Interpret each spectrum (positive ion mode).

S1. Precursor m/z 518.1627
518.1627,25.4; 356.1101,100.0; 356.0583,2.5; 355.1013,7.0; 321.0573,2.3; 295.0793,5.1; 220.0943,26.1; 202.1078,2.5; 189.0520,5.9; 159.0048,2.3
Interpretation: Losses from the precursor: C6H10O5 to 356.1101. Tentative formulas, best first: C23H29NNaO11+ (score 0.38, explains 100%). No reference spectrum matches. Retention 239 s.

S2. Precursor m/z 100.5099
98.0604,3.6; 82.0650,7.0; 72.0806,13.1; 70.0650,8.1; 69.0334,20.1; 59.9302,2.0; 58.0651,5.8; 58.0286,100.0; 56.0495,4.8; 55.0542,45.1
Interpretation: No formula scored well. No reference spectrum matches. Retention 260 s.

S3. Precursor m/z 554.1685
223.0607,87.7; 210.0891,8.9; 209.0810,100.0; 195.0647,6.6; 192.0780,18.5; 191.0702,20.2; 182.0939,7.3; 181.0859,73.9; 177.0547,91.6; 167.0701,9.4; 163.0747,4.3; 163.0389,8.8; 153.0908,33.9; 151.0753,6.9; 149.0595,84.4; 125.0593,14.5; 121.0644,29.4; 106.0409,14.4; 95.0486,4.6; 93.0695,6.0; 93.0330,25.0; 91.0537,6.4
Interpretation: Fragments with one fitting formula: 125.0593 C7H9O2+, 121.0644 C8H9O+, 93.0695 C7H9+, 91.0537 C7H7+. No formula scored well. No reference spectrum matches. Retention 263 s.

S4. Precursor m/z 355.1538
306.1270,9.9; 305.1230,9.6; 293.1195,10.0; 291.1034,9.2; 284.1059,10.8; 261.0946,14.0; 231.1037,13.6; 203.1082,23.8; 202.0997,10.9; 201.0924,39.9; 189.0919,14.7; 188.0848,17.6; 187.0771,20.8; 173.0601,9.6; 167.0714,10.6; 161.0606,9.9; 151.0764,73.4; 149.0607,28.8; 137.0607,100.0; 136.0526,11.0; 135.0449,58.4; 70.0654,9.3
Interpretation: Fragments with one fitting formula: 70.0654 C4H8N+. No formula scored well. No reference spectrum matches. Retention 266 s.

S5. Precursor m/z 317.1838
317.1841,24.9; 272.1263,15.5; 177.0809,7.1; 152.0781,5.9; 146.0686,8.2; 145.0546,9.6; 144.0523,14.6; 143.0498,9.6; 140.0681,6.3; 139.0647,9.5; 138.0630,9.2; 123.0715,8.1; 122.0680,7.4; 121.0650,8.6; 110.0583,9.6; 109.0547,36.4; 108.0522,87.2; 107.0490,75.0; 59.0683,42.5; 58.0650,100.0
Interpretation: Losses from the precursor: C2H7N to 272.1263. Fragments with one fitting formula: 121.0650 C8H9O+, 107.0490 C7H7O+, 58.0650 C3H8N+. No formula scored well. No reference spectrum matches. Retention 260 s.

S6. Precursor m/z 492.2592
492.2612,3.8 = C26H38NO8+ precursor; 330.2063,6.0 = C20H28NO3+; 327.1591,3.4; 285.1488,100.0 = C18H21O3+; 270.1252,10.4 = C17H18O3+•; 253.1222,12.7 = C17H17O2+; 225.1270,11.2 = C16H17O+; 191.1062,10.1 = C12H15O2+; 177.0909,4.9 = C11H13O2+; 165.0907,29.1 = C10H13O2+; 163.0751,18.5 = C10H11O2+; 161.0955,3.2; 151.0750,11.5 = C9H11O2+; 147.0801,26.4 = C10H11O+; 145.0654,3.1; 133.0647,3.9; 127.0385,3.7; 121.0644,37.8 = C8H9O+; 107.0488,3.5; 97.0281,4.4 = C5H5O2+; 85.0280,12.6 = C4H5O2+; 69.0333,3.8
Interpretation: Ion formula probably C26H38NO8+. Retention 270 s.

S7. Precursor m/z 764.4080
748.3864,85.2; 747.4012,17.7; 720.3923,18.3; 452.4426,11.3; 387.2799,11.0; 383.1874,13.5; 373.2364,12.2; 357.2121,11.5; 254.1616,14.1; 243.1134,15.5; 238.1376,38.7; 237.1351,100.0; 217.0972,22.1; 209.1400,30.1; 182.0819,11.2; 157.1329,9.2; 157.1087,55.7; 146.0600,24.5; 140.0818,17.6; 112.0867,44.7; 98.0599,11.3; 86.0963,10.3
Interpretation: Fragments with one fitting formula: 140.0818 C6H10N3O+, 112.0867 C5H10N3+, 98.0599 C5H8NO+, 86.0963 C5H12N+. No formula scored well. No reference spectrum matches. Retention 281 s.

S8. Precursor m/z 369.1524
207.0992,100.0 = C10H16NaO3+; 207.0650,40.7; 189.0887,3.7; 185.0420,42.1 = C6H10NaO5+; 70.0649,5.3
Interpretation: Likely formula C16H26O8 ([M+Na]+, ion C16H26NaO8+). Retention 267 s.
Candidates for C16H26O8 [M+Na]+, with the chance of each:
- 0.07 CC(=CCO)CCC=C(C)C(=O)OC1OC(CO)C(O)C(O)C1O
- 0.06 CC1=C(C(=O)OC2OC(CO)C(O)C(O)C2O)C(C)(C)CC(O)C1
- 0.04 CC(=CC=CCC(C)C(=O)OC1OC(CO)C(O)C(O)C1O)CO
- 0.03 CC1=C(C(=O)OC2OC(CO)C(O)C(O)C2O)C(C)(C)CCC1O
- 0.80 other

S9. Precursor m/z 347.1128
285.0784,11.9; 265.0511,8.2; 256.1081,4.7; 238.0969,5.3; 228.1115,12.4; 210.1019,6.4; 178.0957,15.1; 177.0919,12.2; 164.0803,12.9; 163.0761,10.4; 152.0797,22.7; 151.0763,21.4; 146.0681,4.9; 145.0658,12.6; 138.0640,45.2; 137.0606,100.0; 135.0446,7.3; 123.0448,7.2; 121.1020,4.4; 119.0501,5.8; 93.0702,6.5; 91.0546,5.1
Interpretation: Fragments with one fitting formula: 93.0702 C7H9+, 91.0546 C7H7+. No formula scored well. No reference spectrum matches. Retention 272 s.

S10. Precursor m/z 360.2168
192.1142,18.6 = C12H16O2+•; 191.1064,33.7 = C12H15O2+; 177.0909,100.0 = C11H13O2+; 176.0832,11.9 = C11H12O2+•; 165.0907,2.0; 163.0751,4.5 = C10H11O2+; 162.0674,5.3; 160.0882,3.7; 137.0597,9.4 = C8H9O2+; 135.0441,2.6
Interpretation: Ion formula probably C21H30NO4+. Retention 248 s.

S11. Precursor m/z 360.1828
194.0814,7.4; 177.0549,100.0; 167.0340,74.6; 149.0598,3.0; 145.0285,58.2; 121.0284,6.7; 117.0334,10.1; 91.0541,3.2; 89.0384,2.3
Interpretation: Tentative formulas, best first: C17H30NO5S+ (score 0.34, explains 100%). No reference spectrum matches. Retention 263 s.

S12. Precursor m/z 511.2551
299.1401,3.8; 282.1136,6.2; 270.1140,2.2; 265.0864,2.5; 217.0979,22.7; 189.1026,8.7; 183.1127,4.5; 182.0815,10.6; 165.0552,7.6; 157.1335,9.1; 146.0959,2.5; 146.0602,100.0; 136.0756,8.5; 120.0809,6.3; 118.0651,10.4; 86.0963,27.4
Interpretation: Fragments with one fitting formula: 157.1335 C8H17N2O+, 136.0756 C8H10NO+, 120.0809 C8H10N+, 118.0651 C8H8N+, 86.0963 C5H12N+. Possible markers: 86.0963 (leucine or isoleucine immonium). No formula scored well. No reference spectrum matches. Retention 278 s.

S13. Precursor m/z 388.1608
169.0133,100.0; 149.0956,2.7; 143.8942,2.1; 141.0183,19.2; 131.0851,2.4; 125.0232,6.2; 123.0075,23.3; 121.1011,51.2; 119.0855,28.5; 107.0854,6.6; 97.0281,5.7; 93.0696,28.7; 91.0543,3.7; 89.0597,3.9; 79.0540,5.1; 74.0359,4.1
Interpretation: Reads as metal adduct ion. Retention 253 s.

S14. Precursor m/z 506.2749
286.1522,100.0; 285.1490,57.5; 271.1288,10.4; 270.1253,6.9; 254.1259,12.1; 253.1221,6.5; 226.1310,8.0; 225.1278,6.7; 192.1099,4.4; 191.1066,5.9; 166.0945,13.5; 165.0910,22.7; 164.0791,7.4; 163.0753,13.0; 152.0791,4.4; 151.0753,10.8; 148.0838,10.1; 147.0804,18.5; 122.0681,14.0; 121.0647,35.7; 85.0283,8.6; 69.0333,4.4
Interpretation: Fragments with one fitting formula: 165.0910 C10H13O2+, 121.0647 C8H9O+, 85.0283 C4H5O2+. No formula scored well. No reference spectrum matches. Retention 269 s.

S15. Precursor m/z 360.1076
194.0813,7.1 = C10H12NO3+; 177.0548,100.0 = C10H9O3+; 167.0339,72.9 = C8H7O4+; 149.0598,2.5; 145.0284,52.5 = C9H5O2+; 121.0283,4.8 = C7H5O2+; 117.0334,7.4 = C8H5O+
Interpretation: Ion formula probably C18H18NO7+. Retention 262 s.

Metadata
Organism or sample type: Piper
Instrument: Orbitrap ID-X
Study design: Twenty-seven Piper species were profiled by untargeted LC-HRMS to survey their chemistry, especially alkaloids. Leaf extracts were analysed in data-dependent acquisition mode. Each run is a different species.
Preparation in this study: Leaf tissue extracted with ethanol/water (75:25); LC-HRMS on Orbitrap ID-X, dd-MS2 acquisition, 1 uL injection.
Material: leaf
Extract: ethanol/water 75:25
Method: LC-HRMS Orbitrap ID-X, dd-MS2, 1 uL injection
Study: Piper Plants LC-HRMS Screening
